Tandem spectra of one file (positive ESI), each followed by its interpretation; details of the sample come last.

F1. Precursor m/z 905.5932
> 59.0495: 100 [C3H7O+]
> 77.9003: 5
> 104.9852: 6
> 104.9928: 7
> 117.0911: 15 [C6H13O2+]
> 131.0704: 44 [C6H11O3+]
> 326.9854: 7
> 576.0368: 8
Result: Tentatively CCCCCCCCCCCCCCCC(=O)OCCOCCOCCOCCOCCOCCOCCOCCOCCOCCOCCOC(=O)CCCCCCC or a related isomer (C46H90O14, [M+K]+). This ion alone may not settle the call. Retention 552 s.

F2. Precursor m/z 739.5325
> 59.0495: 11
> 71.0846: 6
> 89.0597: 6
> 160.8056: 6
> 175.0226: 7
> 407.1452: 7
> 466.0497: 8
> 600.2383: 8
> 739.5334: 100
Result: Tentative composition C40H76NaO10+. This ion alone may not settle the call. Retention 565 s.

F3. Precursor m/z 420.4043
> 50.0209: 11
> 57.0703: 16 [C4H9+]
> 85.1012: 19 [C6H13+]
> 89.0598: 100
> 125.0322: 14
> 128.1393: 13
> 149.0235: 14
> 151.0968: 34 [C6H15O4+]
> 227.2001: 29 [C14H27O2+ (loss of C10H27NO2)]
Result: Likely formula C24H50O4 ([M+NH4]+, ion C24H54NO4+). Retention 542 s.
Ranked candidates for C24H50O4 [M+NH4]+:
  2-[2-(2-octadecoxyethoxy)ethoxy]ethanol, CCCCCCCCCCCCCCCCCCOCCOCCOCCO: 46%
  1-[2-[2-(2-hexoxyethoxy)ethoxy]ethoxy]dodecane, CCCCCCCCCCCCOCCOCCOCCOCCCCCC: 5%
  something else: 49%

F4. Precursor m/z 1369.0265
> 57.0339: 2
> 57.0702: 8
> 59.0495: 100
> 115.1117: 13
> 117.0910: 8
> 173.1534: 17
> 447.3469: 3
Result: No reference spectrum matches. No formula scored well. Low-mass fragments fit 117.0910 C6H13O2+, 115.1117 C7H15O+, 59.0495 C3H7O+, 57.0702 C4H9+. Retention 563 s.

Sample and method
Species: Homo sapiens
Instrument: Q Exactive
Study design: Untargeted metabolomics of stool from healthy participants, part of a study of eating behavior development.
Material: stool
Extract: ethanol-water (9:1)
Method: C18 RP-UHPLC, Q Exactive, positive mode
Clinical group: healthy
Title: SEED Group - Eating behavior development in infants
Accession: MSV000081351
